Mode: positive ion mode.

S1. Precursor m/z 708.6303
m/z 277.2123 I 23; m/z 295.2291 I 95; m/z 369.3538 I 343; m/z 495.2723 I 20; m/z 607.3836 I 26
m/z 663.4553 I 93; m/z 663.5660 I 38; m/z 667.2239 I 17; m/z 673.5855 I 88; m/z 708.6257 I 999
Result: Tentative composition C47H82NO3+. This scan alone may not settle the call. Eluted at 9.5 min.

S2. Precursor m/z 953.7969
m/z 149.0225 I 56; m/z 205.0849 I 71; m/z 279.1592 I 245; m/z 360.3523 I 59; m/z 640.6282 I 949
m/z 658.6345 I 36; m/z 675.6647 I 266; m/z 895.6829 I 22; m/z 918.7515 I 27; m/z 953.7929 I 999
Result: Tentative composition C59H105N2O7+. This ion alone may not settle the call. Eluted at 9.3 min.
Assigned peaks: 953.7929 = C59H105N2O7+ precursor; 675.6647 = C45H87O3+; 640.6282 = C43H80N2O+•; 279.1592 = C16H23O4+; 205.0849 = C12H13O3+; 149.0225 = C8H5O3+

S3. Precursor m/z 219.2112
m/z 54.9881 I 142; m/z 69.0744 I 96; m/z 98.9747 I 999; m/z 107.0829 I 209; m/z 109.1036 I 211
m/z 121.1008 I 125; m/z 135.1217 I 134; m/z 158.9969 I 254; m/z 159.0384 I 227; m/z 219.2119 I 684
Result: Tentative composition C16H27+. This spectrum alone may not be enough to confirm it. Much of the strong signal is not assigned to this ion. Eluted at 11.0 min.

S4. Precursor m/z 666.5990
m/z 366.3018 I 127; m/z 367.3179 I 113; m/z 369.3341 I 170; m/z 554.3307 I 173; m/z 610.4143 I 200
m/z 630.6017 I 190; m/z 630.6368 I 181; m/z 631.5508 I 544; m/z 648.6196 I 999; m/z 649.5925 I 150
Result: Tentative composition C41H80NO5+. This scan alone may not settle the call. Eluted at 8.2 min.

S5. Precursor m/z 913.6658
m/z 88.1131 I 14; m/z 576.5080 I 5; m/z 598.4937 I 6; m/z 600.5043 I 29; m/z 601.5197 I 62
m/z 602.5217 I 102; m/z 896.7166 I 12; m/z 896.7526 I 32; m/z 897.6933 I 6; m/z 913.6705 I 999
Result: Tentative composition C57H94KO6+. Eluted at 9.7 min.
Assigned peaks: 913.6705 = C57H94KO6+ precursor; 602.5217 = C41H71K+•; 601.5197 = C39H69O4+; 600.5043 = C41H69K+•

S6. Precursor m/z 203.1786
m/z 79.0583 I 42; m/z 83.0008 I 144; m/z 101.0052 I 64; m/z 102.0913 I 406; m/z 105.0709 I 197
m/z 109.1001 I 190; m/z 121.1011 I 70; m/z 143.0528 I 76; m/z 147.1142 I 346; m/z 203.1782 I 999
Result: The ion is C15H23+. Eluted at 11.0 min.

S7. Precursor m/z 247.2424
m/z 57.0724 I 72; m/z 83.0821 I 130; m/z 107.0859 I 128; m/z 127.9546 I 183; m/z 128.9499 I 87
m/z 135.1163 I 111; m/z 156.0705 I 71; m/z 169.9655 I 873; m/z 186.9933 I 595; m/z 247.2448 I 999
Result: Small ions: 135.1163 C10H15+, 107.0859 C8H11+. No confident formula. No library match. Eluted at 11.0 min.

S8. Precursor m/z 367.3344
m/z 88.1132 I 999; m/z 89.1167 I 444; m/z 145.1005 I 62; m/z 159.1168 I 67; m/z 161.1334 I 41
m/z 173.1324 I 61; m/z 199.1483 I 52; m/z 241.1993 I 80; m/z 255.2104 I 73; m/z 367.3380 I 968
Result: Small ions: 173.1324 C13H17+, 159.1168 C12H15+, 145.1005 C11H13+. No confident formula. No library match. Eluted at 10.6 min.

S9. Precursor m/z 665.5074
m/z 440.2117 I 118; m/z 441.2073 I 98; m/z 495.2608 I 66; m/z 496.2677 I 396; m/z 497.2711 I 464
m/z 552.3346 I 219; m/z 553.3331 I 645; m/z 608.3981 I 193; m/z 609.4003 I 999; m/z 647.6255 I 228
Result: Tentative composition C41H70NaO5+. This ion alone may not settle the call. Eluted at 7.8 min.

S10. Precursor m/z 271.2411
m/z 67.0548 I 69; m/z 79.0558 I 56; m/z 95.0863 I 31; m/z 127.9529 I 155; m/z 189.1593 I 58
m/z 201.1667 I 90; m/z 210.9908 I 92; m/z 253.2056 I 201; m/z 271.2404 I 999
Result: Small ions: 95.0863 C7H11+, 67.0548 C5H7+. No confident formula. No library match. Eluted at 11.0 min.

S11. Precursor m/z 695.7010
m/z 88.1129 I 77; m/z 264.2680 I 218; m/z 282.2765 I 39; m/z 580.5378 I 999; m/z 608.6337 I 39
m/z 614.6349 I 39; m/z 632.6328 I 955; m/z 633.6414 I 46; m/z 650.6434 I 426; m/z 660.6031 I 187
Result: Tentative composition C44H91N2O3+. Eluted at 9.0 min.
Assigned peaks: 650.6434 = C42H84NO3+; 632.6328 = C42H82NO2+; 264.2680 = C18H34N+; 88.1129 = C5H14N+

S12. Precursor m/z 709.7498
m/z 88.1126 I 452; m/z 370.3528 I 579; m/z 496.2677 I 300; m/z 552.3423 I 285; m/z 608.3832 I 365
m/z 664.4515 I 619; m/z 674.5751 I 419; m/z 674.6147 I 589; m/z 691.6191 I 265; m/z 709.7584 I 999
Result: Small ions: 88.1126 C5H14N+. No confident formula. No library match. Eluted at 9.2 min.

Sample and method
This injection: run type: pooled QC
Title: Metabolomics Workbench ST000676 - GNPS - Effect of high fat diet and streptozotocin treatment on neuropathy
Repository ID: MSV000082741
